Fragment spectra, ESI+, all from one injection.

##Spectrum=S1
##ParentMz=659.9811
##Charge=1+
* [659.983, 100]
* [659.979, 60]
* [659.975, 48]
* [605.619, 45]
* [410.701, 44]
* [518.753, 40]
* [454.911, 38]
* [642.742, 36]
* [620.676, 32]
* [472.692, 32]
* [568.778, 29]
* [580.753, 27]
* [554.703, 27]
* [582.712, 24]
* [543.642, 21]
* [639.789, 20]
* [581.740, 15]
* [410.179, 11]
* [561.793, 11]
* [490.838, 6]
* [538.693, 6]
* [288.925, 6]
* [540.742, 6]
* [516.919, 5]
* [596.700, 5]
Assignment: Likely inorganic or metal-containing ion. (p = 0.65).

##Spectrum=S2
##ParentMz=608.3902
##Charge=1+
* [608.387, 100] C26H58NO14+ precursor
* [133.089, 92]
* [608.391, 54] C26H58NO14+ precursor
* [131.069, 28] C6H11O3+
* [511.651, 28]
* [124.084, 26]
* [591.362, 21] C26H55O14+ (NH3 lost)
* [555.325, 18]
* [529.327, 17] C24H49O12+ (C2H9NO2 lost)
* [608.399, 16]
* [528.004, 15]
* [592.353, 15] C25H54NO14+ (CH4 lost)
* [591.354, 15] C26H55O14+ (NH3 lost)
* [114.060, 14]
* [456.297, 14]
* [563.218, 14]
* [592.369, 11]
* [592.373, 8]
* [591.369, 6]
* [598.048, 4]
* [592.357, 3]
* [591.358, 3]
Assignment: Ion formula probably C26H58NO14+. (p = 0.74).

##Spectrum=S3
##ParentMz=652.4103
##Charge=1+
* [652.414, 100] C28H62NO15+ precursor
* [635.384, 57] C28H59O15+ (NH3 lost)
* [133.089, 45]
* [146.095, 39]
* [115.038, 35] C5H7O3+
* [652.418, 30] C28H62NO15+ precursor
* [323.172, 26]
* [131.075, 23]
* [635.388, 23] C28H59O15+ (NH3 lost)
* [177.115, 21]
* [635.372, 21]
* [191.073, 21]
* [103.041, 21]
* [635.392, 19]
* [485.305, 19]
* [635.396, 17]
* [636.376, 17] C27H58NO15+ (CH4 lost)
* [652.410, 17] C28H62NO15+ precursor
* [532.845, 16]
* [103.039, 13] C4H7O3+
* [135.093, 13]
* [493.921, 13]
* [636.400, 12]
* [391.151, 11]
* [613.152, 9]
* [616.808, 3]
Assignment: Ion formula probably C28H62NO15+. (p = 0.74).

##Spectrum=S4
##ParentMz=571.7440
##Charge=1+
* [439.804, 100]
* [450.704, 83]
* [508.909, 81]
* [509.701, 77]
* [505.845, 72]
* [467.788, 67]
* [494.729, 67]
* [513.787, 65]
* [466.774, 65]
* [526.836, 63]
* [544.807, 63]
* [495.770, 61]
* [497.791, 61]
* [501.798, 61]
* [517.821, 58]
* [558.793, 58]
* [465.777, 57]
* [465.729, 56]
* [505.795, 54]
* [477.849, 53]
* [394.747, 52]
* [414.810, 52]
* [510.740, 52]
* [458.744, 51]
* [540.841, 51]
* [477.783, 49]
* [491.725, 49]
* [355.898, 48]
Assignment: Likely inorganic or metal-containing ion. (p = 0.65).

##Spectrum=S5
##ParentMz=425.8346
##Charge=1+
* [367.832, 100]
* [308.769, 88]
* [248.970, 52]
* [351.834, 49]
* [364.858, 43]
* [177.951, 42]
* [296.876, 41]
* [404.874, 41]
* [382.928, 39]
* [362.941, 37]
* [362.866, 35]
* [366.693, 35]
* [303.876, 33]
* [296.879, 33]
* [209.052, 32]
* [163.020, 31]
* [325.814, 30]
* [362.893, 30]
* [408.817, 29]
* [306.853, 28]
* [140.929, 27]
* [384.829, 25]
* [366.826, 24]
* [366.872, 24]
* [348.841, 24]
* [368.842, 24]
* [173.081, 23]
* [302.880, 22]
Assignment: Likely inorganic or metal-containing ion. (p = 0.65).

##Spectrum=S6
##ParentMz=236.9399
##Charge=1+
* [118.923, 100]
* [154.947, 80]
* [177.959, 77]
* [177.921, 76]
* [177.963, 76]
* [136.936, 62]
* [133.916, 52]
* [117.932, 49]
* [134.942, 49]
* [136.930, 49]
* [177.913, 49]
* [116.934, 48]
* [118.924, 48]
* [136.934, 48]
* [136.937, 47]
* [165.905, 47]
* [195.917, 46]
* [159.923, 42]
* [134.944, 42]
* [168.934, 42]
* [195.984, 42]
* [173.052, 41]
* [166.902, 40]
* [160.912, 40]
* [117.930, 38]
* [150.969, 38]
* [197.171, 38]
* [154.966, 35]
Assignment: Likely inorganic or metal-containing ion. (p = 0.65).

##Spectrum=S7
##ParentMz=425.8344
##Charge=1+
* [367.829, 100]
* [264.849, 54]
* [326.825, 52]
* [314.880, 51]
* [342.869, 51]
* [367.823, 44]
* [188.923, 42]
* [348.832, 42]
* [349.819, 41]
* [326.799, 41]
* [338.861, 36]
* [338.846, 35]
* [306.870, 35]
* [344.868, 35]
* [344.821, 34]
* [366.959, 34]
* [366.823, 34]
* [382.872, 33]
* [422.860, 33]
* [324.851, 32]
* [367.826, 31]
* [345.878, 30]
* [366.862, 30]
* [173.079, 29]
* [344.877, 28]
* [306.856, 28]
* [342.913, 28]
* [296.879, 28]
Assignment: Likely inorganic or metal-containing ion. (p = 0.65).

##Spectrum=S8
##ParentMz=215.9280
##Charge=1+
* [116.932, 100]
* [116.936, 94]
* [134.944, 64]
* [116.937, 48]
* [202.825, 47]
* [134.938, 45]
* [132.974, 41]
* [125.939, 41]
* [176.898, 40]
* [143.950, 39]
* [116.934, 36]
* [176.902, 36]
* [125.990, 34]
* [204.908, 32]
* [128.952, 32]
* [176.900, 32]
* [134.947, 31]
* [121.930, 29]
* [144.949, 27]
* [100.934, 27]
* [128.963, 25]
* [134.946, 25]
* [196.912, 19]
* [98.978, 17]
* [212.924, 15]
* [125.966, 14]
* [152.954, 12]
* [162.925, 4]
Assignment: Likely inorganic or metal-containing ion. (p = 0.65).

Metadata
Instrument: timsTOF fleX
Study design: Raw timsTOF fleX data were converted to open formats (mzML, imzML) with the TIMSCONVERT workflow to preserve ion mobility data. Samples include extracts from Penicillium atramentosum and Vibrio cholerae, alongside a methanol solvent control.
Sample metadata: method: timsTOF fleX; run type: blank
Data set: TIMSCONVERT Raw Data LC-TIMS-MS/MS MALDI-TIMS-qTOF-DD MAALDI-TIMS-qTOF-IMS
Tags: timsconvert, penicillium, vibrio cholerae
